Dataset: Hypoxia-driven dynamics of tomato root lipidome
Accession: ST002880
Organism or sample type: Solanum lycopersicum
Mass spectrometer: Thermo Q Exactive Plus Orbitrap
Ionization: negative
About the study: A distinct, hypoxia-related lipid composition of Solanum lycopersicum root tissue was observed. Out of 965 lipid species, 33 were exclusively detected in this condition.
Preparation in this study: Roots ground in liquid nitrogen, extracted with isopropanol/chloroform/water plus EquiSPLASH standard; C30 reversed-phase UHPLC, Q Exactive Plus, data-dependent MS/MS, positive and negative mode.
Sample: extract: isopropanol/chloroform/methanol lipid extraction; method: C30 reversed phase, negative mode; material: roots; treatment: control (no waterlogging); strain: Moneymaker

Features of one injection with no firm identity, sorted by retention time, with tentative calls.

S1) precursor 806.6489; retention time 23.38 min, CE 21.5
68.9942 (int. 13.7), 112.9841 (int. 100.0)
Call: Tentative composition C46H89NNaO8-. This ion alone may not settle the call.

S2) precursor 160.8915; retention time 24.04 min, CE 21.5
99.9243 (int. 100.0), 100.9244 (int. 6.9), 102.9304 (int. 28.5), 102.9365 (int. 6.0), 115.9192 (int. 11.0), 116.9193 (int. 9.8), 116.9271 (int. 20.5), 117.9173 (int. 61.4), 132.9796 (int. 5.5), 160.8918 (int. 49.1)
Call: Likely inorganic or metal-containing ion. Confidence 0.80. The spectrum may be mixed.

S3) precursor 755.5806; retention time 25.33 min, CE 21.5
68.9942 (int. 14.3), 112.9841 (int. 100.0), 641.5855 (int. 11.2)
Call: Tentative composition C45H78F3O5-. This ion alone may not settle the call.

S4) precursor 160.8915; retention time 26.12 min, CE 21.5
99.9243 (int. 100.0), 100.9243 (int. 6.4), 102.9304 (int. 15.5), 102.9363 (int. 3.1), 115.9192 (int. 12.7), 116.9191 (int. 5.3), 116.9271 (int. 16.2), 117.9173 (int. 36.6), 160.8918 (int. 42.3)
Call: Likely inorganic or metal-containing ion. Confidence 0.80. The spectrum may be mixed.

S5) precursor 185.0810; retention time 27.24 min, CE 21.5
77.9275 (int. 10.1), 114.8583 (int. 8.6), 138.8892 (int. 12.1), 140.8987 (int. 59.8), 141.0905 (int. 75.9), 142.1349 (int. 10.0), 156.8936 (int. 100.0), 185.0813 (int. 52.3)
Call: Neutral losses: CO2 to 141.0905. The spectrum may be mixed.

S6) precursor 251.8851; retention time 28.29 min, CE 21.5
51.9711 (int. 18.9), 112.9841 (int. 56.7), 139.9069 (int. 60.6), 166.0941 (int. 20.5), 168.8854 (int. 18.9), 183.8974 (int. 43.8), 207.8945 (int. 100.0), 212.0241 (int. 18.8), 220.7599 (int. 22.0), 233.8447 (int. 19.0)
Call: Likely inorganic or metal-containing ion. Confidence 0.80.

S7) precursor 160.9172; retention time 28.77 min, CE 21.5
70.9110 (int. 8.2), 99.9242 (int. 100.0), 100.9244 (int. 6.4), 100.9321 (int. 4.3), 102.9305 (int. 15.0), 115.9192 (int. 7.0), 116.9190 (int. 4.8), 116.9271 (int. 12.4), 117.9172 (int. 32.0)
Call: Likely inorganic or metal-containing ion. Confidence 0.80. The spectrum may be mixed.

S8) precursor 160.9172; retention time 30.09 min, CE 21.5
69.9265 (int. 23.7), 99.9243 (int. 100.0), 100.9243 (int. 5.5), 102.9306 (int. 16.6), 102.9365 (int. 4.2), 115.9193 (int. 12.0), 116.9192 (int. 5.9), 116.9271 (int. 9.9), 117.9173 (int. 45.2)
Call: Likely inorganic or metal-containing ion. Confidence 0.80. The spectrum may be mixed.

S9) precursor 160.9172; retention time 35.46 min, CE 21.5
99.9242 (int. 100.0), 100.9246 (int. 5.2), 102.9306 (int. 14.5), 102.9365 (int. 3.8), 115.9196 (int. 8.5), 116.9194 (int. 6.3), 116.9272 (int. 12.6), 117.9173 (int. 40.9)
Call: Likely inorganic or metal-containing ion. Confidence 0.80. The spectrum may be mixed.

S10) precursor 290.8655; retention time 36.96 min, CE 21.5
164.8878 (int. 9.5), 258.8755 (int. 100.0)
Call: Likely inorganic or metal-containing ion. Confidence 0.65.

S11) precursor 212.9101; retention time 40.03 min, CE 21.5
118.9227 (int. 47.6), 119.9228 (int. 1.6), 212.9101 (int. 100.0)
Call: Likely inorganic or metal-containing ion. Confidence 0.80.
